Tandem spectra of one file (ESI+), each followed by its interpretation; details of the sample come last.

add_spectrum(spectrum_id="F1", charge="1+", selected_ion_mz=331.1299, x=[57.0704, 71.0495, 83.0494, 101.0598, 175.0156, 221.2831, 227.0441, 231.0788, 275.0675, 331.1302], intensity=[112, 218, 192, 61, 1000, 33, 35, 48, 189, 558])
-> Mass differences fit C4H8 to 275.0675. Fragments with one fitting formula: 101.0598 C5H9O2+, 83.0494 C5H7O+, 71.0495 C4H7O+, 57.0704 C4H9+. Tentative formulas, best first: C15H24O6P+, score 0.36; C20H20NaO3+, score 0.13. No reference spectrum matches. Elutes at 389 s.

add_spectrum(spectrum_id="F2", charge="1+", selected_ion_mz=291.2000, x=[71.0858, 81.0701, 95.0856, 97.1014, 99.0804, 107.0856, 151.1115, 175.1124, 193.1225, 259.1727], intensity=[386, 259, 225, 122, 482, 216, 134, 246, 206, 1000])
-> Mass differences fit CH4O to 259.1727. Fragments with one fitting formula: 99.0804 C6H11O+, 97.1014 C7H13+, 81.0701 C6H9+, 71.0858 C5H11+. Formula: undetermined. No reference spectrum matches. Elutes at 401 s.

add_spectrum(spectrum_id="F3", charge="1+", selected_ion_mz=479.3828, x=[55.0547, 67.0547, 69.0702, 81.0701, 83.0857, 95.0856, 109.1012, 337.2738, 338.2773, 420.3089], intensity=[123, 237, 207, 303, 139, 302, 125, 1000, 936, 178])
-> Mass differences fit C3H9N to 420.3089. Fragments with one fitting formula: 109.1012 C8H13+, 95.0856 C7H11+, 83.0857 C6H11+, 81.0701 C6H9+, 69.0702 C5H9+, 67.0547 C5H7+, 55.0547 C4H7+. Formula: undetermined. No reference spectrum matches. Elutes at 401 s.

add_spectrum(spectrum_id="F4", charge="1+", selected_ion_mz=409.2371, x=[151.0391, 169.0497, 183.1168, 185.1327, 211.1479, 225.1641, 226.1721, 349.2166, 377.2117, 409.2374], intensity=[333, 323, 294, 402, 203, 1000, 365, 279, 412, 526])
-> Best ion formula, uncertain: C26H33O4+. (p = 0.77). Elutes at 406 s.
Peak formulas, by exact mass: m/z 409.2374 precursor; m/z 377.2117 C25H29O3+ (CH4O lost); m/z 349.2166 C24H29O2+ (C2H4O2 lost); m/z 226.1721 C17H22+•; m/z 225.1641 C17H21+; m/z 211.1479 C16H19+; m/z 185.1327 C14H17+; m/z 183.1168 C14H15+; m/z 169.0497 C8H9O4+; m/z 151.0391 C8H7O3+

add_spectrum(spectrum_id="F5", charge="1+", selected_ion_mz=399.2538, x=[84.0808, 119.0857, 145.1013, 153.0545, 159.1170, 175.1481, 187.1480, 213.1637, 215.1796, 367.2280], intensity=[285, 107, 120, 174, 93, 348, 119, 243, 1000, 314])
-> Mass differences fit CH4O to 367.2280. Fragments with one fitting formula: 159.1170 C12H15+, 153.0545 C8H9O3+, 145.1013 C11H13+, 119.0857 C9H11+, 84.0808 C5H10N+. Possible markers: 84.0808 (lysine or pipecolate immonium). Formula: undetermined. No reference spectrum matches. Elutes at 406 s.

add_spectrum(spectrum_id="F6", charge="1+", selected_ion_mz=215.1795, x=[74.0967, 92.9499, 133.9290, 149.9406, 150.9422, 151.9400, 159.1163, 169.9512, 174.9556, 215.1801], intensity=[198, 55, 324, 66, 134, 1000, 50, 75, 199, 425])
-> Fragments with one fitting formula: 159.1163 C12H15+. Formula: undetermined. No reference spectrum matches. Elutes at 407 s.

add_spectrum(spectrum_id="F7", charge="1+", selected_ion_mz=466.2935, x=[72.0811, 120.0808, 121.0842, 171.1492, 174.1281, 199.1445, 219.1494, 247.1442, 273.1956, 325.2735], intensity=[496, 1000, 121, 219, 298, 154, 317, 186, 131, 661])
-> A weak lead: LPE 17:1, C22H44NO7P, [M+H]+. This scan alone may not settle the call. (p = 0.51). Elutes at 407 s.
Peak formulas, by exact mass: m/z 325.2735 C20H37O3+; m/z 174.1281 C12H16N+; m/z 120.0808 C8H10N+; m/z 72.0811 C4H10N+

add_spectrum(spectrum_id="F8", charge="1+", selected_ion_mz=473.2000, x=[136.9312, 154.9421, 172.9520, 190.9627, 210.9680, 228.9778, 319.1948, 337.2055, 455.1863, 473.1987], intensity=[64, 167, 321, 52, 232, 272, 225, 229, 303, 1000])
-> Formula: undetermined. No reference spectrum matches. Elutes at 408 s.

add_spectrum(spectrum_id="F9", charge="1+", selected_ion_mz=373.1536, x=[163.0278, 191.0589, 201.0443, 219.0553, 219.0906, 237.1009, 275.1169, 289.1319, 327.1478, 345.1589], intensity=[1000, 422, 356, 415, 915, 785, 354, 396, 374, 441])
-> Likely metal adduct ion. (p = 0.53). Elutes at 419 s.

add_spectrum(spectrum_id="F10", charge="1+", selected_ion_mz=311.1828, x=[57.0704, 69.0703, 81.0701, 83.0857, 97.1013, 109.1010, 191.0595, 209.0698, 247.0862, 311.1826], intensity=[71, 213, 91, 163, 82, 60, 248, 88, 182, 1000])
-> Fragments with one fitting formula: 109.1010 C8H13+, 97.1013 C7H13+, 83.0857 C6H11+, 81.0701 C6H9+, 69.0703 C5H9+, 57.0704 C4H9+. Formula: undetermined. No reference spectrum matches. Elutes at 419 s.

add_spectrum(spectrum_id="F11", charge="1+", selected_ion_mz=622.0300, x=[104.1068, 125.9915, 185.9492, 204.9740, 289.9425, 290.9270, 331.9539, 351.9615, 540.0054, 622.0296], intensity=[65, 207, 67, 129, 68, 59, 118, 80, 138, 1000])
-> Fragments with one fitting formula: 104.1068 C5H14NO+. Possible markers: 104.1068 (choline). Formula: undetermined. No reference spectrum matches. Elutes at 420 s.

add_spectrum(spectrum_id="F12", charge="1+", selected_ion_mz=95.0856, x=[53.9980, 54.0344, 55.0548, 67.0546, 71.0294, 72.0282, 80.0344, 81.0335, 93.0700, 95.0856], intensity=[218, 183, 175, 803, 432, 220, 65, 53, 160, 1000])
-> Best ion formula, uncertain: C7H11+. Elutes at 424 s.

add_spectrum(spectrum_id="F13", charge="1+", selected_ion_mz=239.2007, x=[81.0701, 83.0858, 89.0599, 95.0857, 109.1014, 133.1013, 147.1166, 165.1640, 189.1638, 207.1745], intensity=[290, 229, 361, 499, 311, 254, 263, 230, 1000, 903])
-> Mass differences fit CH4O to 207.1745. Fragments with one fitting formula: 165.1640 C12H21+, 109.1014 C8H13+, 95.0857 C7H11+, 89.0599 C4H9O2+, 83.0858 C6H11+, 81.0701 C6H9+. Possible markers: 89.0599 (polyethylene glycol unit). Formula: undetermined. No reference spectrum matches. Elutes at 429 s.

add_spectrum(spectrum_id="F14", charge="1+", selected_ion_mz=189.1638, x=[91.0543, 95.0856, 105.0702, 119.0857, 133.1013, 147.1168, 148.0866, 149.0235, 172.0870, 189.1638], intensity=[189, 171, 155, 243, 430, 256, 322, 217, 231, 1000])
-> Mass differences fit C3H6 to 147.1168, C4H8 to 133.1013. Fragments with one fitting formula: 147.1168 C11H15+, 133.1013 C10H13+, 119.0857 C9H11+, 105.0702 C8H9+, 95.0856 C7H11+, 91.0543 C7H7+. Possible markers: 91.0543 (benzyl or tropylium). Formula: undetermined. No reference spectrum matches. Elutes at 429 s.

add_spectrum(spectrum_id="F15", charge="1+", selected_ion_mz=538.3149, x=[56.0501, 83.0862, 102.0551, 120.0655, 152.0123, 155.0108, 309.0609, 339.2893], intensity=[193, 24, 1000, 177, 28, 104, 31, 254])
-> Ion C25H49NO9P+, likely [M+H]+ of C25H48NO9P; structure open. (p = 0.99). Elutes at 433 s.
Peak formulas, by exact mass: m/z 339.2893 C21H39O3+; m/z 155.0108 C3H8O5P+; m/z 120.0655 C4H10NO3+; m/z 102.0551 C4H8NO2+; m/z 56.0501 C3H6N+
Ranked candidates for C25H48NO9P [M+H]+: 0.28 CCCCCCCCC=CCCCCCCCC(=O)OCC(O)COP(=O)(O)OC(C)C(N)C(=O)O; 0.72 something else

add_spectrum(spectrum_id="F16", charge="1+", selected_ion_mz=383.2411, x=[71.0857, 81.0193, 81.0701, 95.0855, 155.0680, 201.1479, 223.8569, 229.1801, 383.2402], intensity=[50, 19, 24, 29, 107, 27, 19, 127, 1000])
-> Fragments with one fitting formula: 95.0855 C7H11+, 81.0701 C6H9+, 71.0857 C5H11+. Tentative formulas, best first: C19H36NaO6+, score 0.08. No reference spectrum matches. Elutes at 435 s.

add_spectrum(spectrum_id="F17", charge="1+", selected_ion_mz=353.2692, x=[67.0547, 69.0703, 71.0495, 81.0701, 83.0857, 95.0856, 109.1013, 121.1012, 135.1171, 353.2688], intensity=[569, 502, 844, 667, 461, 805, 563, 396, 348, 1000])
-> The ion is C21H37O4+. (p = 0.99). Elutes at 437 s.
Peak formulas, by exact mass: m/z 353.2688 precursor; m/z 135.1171 C10H15+; m/z 121.1012 C9H13+; m/z 109.1013 C8H13+; m/z 95.0856 C7H11+; m/z 83.0857 C6H11+; m/z 81.0701 C6H9+; m/z 71.0495 C4H7O+; m/z 69.0703 C5H9+; m/z 67.0547 C5H7+

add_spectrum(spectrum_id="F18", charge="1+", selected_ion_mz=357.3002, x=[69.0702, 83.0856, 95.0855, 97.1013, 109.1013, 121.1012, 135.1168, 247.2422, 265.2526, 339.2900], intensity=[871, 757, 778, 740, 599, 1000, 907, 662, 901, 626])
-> A weak lead: MG 18:1, C21H40O4, [M+H]+. (p = 0.63). Elutes at 437 s.
Peak formulas, by exact mass: m/z 339.2900 C21H39O3+ (H2O lost); m/z 265.2526 C18H33O+ (C3H8O3 lost); m/z 247.2422 C18H31+; m/z 135.1168 C10H15+; m/z 121.1012 C9H13+; m/z 109.1013 C8H13+; m/z 97.1013 C7H13+; m/z 95.0855 C7H11+; m/z 83.0856 C6H11+; m/z 69.0702 C5H9+

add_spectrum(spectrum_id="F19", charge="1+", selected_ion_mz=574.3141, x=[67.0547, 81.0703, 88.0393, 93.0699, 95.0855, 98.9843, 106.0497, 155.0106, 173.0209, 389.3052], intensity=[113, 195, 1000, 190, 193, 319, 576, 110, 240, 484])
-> A weak lead: LPS 22:4, C28H48NO9P, [M+H]+. (p = 0.67). Elutes at 439 s.
Peak formulas, by exact mass: m/z 389.3052 C25H41O3+; m/z 173.0209 C3H10O6P+; m/z 155.0106 C3H8O5P+; m/z 106.0497 C3H8NO3+; m/z 98.9843 H4O4P+; m/z 95.0855 C7H11+; m/z 93.0699 C7H9+; m/z 88.0393 C3H6NO2+; m/z 81.0703 C6H9+; m/z 67.0547 C5H7+

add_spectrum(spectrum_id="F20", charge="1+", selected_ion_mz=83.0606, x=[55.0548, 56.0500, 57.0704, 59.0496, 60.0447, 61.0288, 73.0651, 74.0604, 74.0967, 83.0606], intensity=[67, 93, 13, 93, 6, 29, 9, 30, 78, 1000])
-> Best ion formula, uncertain: C4H7N2+. Elutes at 442 s.

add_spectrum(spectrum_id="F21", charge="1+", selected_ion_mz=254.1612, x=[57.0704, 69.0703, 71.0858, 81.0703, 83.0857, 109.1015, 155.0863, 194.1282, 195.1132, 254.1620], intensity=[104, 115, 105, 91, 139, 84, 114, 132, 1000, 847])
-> [M+H]+ of C11H19N5O2; a weak lead is Verpacamide A, NC(N)=NCCCC1NC(=O)C2CCCN2C1=O or something close to it. (p = 0.54). Elutes at 453 s.
Peak formulas, by exact mass: m/z 254.1620 precursor; m/z 195.1132 C10H15N2O2+ (CH5N3 lost); m/z 194.1282 C10H16N3O+ (CH4N2O lost); m/z 109.1015 C8H13+; m/z 83.0857 C6H11+; m/z 81.0703 C6H9+; m/z 71.0858 C5H11+; m/z 69.0703 C5H9+; m/z 57.0704 C4H9+
Ranked candidates for C11H19N5O2 [M+H]+: 0.54 Verpacamide A, NC(N)=NCCCC1NC(=O)C2CCCN2C1=O; 0.46 something else

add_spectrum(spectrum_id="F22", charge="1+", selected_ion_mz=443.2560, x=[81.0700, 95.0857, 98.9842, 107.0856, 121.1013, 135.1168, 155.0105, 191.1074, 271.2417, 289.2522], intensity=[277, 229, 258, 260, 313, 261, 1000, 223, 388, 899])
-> Tentative formulas, best first: C23H40O6P+, score 0.74; C28H36NaO3+, score 0.09. The first would be C23H39O6P as [M+H]+. If C23H40O6P+: fragment formulas: 289.2522 C20H33O+, 271.2417 C20H31+, 191.1074 C12H15O2+, 155.0105 C3H8O5P+, 135.1168 C10H15+, 121.1013 C9H13+, 107.0856 C8H11+, 98.9842 H4O4P+, 95.0857 C7H11+, 81.0700 C6H9+. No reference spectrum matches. Elutes at 462 s.

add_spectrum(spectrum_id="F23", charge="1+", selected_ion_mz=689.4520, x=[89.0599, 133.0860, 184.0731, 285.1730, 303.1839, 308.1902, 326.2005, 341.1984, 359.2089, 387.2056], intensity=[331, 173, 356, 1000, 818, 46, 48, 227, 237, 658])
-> Fragments with one fitting formula: 133.0860 C6H13O3+, 89.0599 C4H9O2+. Possible markers: 133.0860 (polyethylene glycol unit), 89.0599 (polyethylene glycol unit). Formula: undetermined. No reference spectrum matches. Elutes at 464 s.

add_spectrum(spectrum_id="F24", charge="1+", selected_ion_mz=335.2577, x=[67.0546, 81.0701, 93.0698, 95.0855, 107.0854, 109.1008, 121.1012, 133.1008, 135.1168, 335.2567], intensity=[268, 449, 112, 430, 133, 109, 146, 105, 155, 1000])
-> A weak lead: MG 18:3, C21H36O4, [M+H-H2O]+. (p = 0.63). Elutes at 468 s.
Peak formulas, by exact mass: m/z 335.2567 precursor; m/z 135.1168 C10H15+; m/z 133.1008 C10H13+; m/z 121.1012 C9H13+; m/z 109.1008 C8H13+; m/z 107.0854 C8H11+; m/z 95.0855 C7H11+; m/z 93.0698 C7H9+; m/z 81.0701 C6H9+; m/z 67.0546 C5H7+

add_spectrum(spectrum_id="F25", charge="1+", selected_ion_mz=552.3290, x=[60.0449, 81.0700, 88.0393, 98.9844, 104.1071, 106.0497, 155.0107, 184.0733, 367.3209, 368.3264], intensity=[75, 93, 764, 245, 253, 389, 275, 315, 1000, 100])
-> A weak lead: LPS 20:1, C26H50NO9P, [M+H]+. (p = 0.58). Elutes at 469 s.
Peak formulas, by exact mass: m/z 367.3209 C23H43O3+; m/z 184.0733 C5H15NO4P+; m/z 155.0107 C3H8O5P+; m/z 106.0497 C3H8NO3+; m/z 104.1071 C5H14NO+; m/z 98.9844 H4O4P+; m/z 88.0393 C3H6NO2+; m/z 81.0700 C6H9+; m/z 60.0449 C2H6NO+

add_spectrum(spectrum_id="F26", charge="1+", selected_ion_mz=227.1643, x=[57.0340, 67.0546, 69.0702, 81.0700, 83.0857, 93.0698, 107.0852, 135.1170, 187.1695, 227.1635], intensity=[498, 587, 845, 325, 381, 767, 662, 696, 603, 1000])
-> Fragments with one fitting formula: 135.1170 C10H15+, 107.0852 C8H11+, 93.0698 C7H9+, 83.0857 C6H11+, 81.0700 C6H9+, 69.0702 C5H9+, 67.0546 C5H7+, 57.0340 C3H5O+. Formula: undetermined. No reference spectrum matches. Elutes at 470 s.

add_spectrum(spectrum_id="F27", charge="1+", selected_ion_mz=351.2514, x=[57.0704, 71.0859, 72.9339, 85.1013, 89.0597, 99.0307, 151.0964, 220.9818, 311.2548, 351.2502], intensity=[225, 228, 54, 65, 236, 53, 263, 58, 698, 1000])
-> Likely the lipid MG 16:1 (C19H36O4, [M+Na]+). This ion alone may not settle the call. (p = 0.82). Elutes at 474 s.
Peak formulas, by exact mass: m/z 351.2502 precursor; m/z 151.0964 C6H15O4+; m/z 85.1013 C6H13+; m/z 71.0859 C5H11+; m/z 57.0704 C4H9+

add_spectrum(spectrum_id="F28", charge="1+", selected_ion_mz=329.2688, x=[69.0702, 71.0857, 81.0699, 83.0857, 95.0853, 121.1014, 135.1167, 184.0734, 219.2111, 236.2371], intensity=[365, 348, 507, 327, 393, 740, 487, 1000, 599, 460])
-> Fragments with one fitting formula: 121.1014 C9H13+, 95.0853 C7H11+, 83.0857 C6H11+, 81.0699 C6H9+, 71.0857 C5H11+, 69.0702 C5H9+. Formula: undetermined. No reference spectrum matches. Elutes at 479 s.

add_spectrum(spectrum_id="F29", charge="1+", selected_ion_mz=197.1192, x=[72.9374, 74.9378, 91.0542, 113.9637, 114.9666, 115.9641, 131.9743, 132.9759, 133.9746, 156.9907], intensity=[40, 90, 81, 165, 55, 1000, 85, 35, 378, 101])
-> Likely inorganic or metal-containing ion. (p = 0.80). Elutes at 487 s.

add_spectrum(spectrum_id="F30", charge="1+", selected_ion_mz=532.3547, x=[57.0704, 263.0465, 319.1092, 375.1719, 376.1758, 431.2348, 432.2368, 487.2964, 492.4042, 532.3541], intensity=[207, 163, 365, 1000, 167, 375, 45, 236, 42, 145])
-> Mass differences fit C2H7N to 487.2964. Tentative formulas, best first: C31H51NO4P+, score 0.79. The first would be C31H50NO4P as [M+H]+. If C31H51NO4P+: main product ions: 487.2964 C29H44O4P+, 431.2348 C25H36O4P+, 375.1719 C21H28O4P+, 319.1092 C17H20O4P+, 263.0465 C13H12O4P+, 57.0704 C4H9+. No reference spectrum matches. Elutes at 493 s.

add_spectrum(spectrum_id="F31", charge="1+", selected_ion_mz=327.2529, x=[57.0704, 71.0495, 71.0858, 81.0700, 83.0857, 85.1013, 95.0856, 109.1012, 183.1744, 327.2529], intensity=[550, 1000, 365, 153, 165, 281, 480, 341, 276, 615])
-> Best ion formula, uncertain: C19H35O4+. Elutes at 495 s.
Peak formulas, by exact mass: m/z 327.2529 precursor; m/z 183.1744 C12H23O+; m/z 109.1012 C8H13+; m/z 95.0856 C7H11+; m/z 85.1013 C6H13+; m/z 83.0857 C6H11+; m/z 81.0700 C6H9+; m/z 71.0858 C5H11+; m/z 71.0495 C4H7O+; m/z 57.0704 C4H9+

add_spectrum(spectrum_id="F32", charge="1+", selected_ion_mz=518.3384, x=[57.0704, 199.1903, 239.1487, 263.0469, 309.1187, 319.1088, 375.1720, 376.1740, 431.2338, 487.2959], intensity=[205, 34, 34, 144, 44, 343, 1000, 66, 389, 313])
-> Mass differences fit CH5N to 487.2959. Fragments with one fitting formula: 57.0704 C4H9+. Tentative formulas, best first: C32H44N3O3+, score 0.18. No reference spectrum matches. Elutes at 498 s.

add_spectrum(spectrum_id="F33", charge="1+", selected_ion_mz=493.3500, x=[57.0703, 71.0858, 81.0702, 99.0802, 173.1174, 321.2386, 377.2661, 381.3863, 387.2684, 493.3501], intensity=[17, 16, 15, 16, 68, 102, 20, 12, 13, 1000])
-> Best ion formula, uncertain: C27H50NaO6+. Elutes at 506 s.

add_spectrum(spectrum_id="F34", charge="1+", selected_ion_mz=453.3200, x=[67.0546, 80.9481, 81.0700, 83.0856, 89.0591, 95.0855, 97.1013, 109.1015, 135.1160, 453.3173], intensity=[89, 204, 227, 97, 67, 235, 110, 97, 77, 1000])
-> Fragments with one fitting formula: 109.1015 C8H13+, 97.1013 C7H13+, 95.0855 C7H11+, 89.0591 C4H9O2+, 83.0856 C6H11+, 81.0700 C6H9+, 67.0546 C5H7+. Possible markers: 89.0591 (polyethylene glycol unit). Formula: undetermined. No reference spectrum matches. Elutes at 523 s.

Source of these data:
Organism: Escherichia coli
Instrument: Q Exactive
Preparation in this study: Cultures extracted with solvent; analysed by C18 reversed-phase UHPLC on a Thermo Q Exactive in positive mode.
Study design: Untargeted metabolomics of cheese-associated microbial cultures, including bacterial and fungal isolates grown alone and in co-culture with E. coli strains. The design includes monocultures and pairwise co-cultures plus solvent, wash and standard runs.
Method: C18 RP-UHPLC positive, Q Exactive
Study: cheese cultures - Jan 2018
